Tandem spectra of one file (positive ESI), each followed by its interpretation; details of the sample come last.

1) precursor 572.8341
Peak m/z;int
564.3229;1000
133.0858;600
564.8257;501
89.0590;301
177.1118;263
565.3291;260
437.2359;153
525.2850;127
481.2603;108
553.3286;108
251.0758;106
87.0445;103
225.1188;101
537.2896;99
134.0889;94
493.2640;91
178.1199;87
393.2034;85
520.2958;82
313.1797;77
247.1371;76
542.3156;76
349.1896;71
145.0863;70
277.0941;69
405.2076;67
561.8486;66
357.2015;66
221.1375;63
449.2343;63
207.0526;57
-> Low-mass fragments fit 145.0863 C7H13O3+, 133.0858 C6H13O3+, 89.0590 C4H9O2+, 87.0445 C4H7O2+. Often a marker: 133.0858 (polyethylene glycol unit), 89.0590 (polyethylene glycol unit); isomers are possible. Formula: undetermined. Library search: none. Elutes at 3.3 min.

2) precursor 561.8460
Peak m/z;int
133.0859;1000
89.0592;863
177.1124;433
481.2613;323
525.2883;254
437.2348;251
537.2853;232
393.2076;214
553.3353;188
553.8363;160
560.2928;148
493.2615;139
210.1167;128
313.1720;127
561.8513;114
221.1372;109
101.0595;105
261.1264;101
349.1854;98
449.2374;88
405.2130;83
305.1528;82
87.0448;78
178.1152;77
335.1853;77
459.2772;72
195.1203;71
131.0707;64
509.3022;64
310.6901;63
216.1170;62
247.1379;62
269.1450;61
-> Low-mass fragments fit 133.0859 C6H13O3+, 131.0707 C6H11O3+, 101.0595 C5H9O2+, 89.0592 C4H9O2+. Often a marker: 133.0859 (polyethylene glycol unit), 89.0592 (polyethylene glycol unit); isomers are possible. Formula: undetermined. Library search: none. Elutes at 3.3 min.

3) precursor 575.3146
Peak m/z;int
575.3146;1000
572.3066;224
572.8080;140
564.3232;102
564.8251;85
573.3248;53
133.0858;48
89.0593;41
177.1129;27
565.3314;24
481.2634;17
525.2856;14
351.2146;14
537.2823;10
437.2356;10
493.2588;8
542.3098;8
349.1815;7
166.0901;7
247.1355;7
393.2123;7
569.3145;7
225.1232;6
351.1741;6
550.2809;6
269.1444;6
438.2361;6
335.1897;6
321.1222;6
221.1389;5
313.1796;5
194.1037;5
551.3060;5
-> Low-mass fragments fit 133.0858 C6H13O3+, 89.0593 C4H9O2+. Often a marker: 133.0858 (polyethylene glycol unit), 89.0593 (polyethylene glycol unit); isomers are possible. Formula: undetermined. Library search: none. Elutes at 3.3 min.

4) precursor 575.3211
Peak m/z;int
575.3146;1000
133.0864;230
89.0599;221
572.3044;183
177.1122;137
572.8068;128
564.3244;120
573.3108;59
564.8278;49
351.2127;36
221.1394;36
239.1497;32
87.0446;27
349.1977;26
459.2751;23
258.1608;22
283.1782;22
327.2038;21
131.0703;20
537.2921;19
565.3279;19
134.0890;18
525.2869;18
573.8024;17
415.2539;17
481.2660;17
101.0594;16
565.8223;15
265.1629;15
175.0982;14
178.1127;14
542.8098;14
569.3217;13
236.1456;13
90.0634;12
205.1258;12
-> Low-mass fragments fit 133.0864 C6H13O3+, 131.0703 C6H11O3+, 101.0594 C5H9O2+, 89.0599 C4H9O2+, 87.0446 C4H7O2+. Often a marker: 133.0864 (polyethylene glycol unit), 89.0599 (polyethylene glycol unit); isomers are possible. Formula: undetermined. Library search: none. Elutes at 3.3 min.

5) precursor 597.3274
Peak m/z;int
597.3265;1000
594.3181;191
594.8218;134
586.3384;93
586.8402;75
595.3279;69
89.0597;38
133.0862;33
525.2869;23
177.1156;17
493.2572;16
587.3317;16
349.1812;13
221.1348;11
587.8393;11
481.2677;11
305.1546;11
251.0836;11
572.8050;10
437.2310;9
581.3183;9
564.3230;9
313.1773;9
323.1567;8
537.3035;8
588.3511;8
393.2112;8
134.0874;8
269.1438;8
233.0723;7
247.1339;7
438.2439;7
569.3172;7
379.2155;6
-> Low-mass fragments fit 133.0862 C6H13O3+, 89.0597 C4H9O2+. Often a marker: 133.0862 (polyethylene glycol unit), 89.0597 (polyethylene glycol unit); isomers are possible. Formula: undetermined. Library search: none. Elutes at 3.3 min.

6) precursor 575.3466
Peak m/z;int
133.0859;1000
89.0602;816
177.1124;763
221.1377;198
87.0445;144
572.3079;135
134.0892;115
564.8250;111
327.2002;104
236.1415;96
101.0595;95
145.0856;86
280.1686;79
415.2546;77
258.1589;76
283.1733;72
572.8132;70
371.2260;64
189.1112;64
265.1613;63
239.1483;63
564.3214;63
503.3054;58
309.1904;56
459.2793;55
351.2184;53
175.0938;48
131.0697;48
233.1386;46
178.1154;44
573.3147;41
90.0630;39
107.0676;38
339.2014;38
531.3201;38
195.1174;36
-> Low-mass fragments fit 145.0856 C7H13O3+, 133.0859 C6H13O3+, 101.0595 C5H9O2+, 89.0602 C4H9O2+, 87.0445 C4H7O2+. Often a marker: 133.0859 (polyethylene glycol unit), 89.0602 (polyethylene glycol unit); isomers are possible. Formula: undetermined. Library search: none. Elutes at 3.3 min.

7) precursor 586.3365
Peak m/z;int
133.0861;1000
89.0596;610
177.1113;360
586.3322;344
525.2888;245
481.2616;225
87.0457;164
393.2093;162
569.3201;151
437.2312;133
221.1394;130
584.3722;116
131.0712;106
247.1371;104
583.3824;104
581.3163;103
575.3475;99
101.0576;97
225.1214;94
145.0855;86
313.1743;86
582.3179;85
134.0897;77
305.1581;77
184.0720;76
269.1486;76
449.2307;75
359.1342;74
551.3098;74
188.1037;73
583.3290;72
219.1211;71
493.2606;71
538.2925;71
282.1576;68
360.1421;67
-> Low-mass fragments fit 145.0855 C7H13O3+, 133.0861 C6H13O3+, 89.0596 C4H9O2+. Often a marker: 133.0861 (polyethylene glycol unit), 89.0596 (polyethylene glycol unit); isomers are possible. Formula: undetermined. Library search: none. Elutes at 3.3 min.

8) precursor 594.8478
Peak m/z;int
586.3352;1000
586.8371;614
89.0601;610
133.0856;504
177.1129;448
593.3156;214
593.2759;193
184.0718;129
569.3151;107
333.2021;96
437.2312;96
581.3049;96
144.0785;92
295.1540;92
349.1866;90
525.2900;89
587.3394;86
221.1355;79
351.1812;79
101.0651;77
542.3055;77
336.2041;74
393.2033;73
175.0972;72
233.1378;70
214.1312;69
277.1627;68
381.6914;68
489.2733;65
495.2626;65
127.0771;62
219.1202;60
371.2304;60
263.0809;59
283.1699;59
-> Low-mass fragments fit 133.0856 C6H13O3+, 89.0601 C4H9O2+. Often a marker: 133.0856 (polyethylene glycol unit), 89.0601 (polyethylene glycol unit); isomers are possible. Formula: undetermined. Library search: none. Elutes at 3.3 min.

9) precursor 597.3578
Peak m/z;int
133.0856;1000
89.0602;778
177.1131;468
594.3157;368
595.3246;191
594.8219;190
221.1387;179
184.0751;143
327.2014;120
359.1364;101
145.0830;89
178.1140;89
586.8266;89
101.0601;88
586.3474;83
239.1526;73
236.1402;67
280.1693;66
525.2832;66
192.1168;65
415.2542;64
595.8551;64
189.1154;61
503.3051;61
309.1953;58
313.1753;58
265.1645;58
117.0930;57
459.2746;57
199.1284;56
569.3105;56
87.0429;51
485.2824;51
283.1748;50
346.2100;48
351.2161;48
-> Low-mass fragments fit 133.0856 C6H13O3+, 101.0601 C5H9O2+, 89.0602 C4H9O2+. Often a marker: 133.0856 (polyethylene glycol unit), 89.0602 (polyethylene glycol unit); isomers are possible. Formula: undetermined. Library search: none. Elutes at 3.3 min.

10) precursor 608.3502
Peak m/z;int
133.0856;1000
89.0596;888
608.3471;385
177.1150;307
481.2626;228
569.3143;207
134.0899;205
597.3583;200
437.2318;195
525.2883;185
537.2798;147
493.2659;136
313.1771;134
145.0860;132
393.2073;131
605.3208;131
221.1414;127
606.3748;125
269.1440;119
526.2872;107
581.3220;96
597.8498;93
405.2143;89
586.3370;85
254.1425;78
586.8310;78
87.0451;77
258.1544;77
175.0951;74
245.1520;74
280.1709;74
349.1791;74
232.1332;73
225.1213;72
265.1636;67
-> Low-mass fragments fit 145.0860 C7H13O3+, 133.0856 C6H13O3+, 89.0596 C4H9O2+. Often a marker: 133.0856 (polyethylene glycol unit), 89.0596 (polyethylene glycol unit); isomers are possible. Formula: undetermined. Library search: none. Elutes at 3.3 min.

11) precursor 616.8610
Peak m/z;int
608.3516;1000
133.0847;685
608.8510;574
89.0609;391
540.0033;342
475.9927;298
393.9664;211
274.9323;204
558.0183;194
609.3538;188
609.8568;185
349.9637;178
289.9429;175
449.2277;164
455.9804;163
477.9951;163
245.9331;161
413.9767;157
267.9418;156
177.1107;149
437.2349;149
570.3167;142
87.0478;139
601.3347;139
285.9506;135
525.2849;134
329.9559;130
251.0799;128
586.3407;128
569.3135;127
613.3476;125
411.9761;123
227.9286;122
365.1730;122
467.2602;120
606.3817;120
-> Likely inorganic or metal-containing ion. This scan alone may not settle the call. Elutes at 3.3 min.

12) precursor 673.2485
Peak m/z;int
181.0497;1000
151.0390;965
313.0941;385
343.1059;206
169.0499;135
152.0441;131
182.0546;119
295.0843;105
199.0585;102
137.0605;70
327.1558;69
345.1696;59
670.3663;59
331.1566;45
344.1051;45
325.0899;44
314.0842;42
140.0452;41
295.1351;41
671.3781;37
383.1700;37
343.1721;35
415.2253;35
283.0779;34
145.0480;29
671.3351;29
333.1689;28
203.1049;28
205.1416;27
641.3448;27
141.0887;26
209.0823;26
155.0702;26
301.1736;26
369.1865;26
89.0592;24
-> C34H41O14+; most likely C34H40O14 as [M+H]+. No structure assigned. This scan alone may not settle the call. Elutes at 3.4 min.
Peaks: 345.1696 = C20H25O5+; 325.0899 = C15H17O8+; 181.0497 = C9H9O4+; 169.0499 = C8H9O4+; 151.0390 = C8H7O3+

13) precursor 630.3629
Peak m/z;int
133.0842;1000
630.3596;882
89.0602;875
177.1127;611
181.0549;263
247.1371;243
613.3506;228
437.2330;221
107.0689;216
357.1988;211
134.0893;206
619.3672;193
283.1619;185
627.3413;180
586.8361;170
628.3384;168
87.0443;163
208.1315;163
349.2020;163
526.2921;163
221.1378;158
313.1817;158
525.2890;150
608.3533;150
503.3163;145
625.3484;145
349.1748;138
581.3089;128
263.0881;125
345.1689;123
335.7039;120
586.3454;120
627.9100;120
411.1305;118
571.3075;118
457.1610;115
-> Low-mass fragments fit 89.0602 C4H9O2+, 87.0443 C4H7O2+. Often a marker: 89.0602 (polyethylene glycol unit); isomers are possible. Formula: undetermined. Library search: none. Elutes at 3.4 min.

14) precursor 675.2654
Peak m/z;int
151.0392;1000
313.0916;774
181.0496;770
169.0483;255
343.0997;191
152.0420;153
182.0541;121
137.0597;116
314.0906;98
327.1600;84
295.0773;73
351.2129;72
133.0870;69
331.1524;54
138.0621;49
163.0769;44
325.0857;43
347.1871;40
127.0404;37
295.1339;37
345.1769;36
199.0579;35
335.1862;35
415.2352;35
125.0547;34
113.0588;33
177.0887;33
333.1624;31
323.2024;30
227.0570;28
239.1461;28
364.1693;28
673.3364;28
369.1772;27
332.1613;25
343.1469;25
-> [M+H]+ of C34H42O14; a weak lead is COc1cc(CC(CO)C(CO)Cc2ccc(OC3OC(COC(=O)c4ccc(O)c(OC)c4)C(O)C(O)C3O)c(OC)c2)ccc1O or something close to it. Likely class: Lignan glycosides. Elutes at 3.4 min.
Peaks: 331.1524 = C19H23O5+; 327.1600 = C20H23O4+; 325.0857 = C22H13O3+; 313.0916 = C14H17O8+; 181.0496 = C9H9O4+; 169.0483 = C8H9O4+; 151.0392 = C8H7O3+; 137.0597 = C8H9O2+
Possible structures for C34H42O14 [M+H]+ (probability): COc1cc(CC(CO)C(CO)Cc2ccc(OC3OC(COC(=O)c4ccc(O)c(OC)c4)C(O)C(O)C3O)c(OC)c2)ccc1O, p=57%; none of these, p=43%

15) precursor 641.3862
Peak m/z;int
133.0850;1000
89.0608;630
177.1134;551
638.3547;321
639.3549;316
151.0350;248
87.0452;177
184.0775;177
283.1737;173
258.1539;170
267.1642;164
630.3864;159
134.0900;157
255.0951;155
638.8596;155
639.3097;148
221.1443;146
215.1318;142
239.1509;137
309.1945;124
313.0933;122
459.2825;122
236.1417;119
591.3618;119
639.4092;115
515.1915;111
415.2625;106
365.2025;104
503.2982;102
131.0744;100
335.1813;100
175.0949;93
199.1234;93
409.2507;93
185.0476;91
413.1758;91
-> Best ion formula, uncertain: C34H57O11+. This scan alone may not settle the call. Elutes at 3.4 min.
